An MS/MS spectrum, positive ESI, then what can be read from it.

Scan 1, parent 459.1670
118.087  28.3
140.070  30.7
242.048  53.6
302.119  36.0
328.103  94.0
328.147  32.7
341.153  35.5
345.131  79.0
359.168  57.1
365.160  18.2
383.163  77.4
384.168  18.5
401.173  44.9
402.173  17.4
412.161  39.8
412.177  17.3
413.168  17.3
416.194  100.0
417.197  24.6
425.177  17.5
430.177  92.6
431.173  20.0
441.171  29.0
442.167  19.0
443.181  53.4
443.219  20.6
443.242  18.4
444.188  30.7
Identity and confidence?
Losses from the precursor: CO to 431.173. Fragments with one fitting formula: 118.087 C5H12NO2+. No formula scored well. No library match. tR 2.4 min.

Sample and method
Sample origin: Lecanicillium psalliotae
Mass spectrometer: Xevo TQ MS
Strain: H35
Medium: brown rice
Project: L psaliote H35 pure compared on three substrates
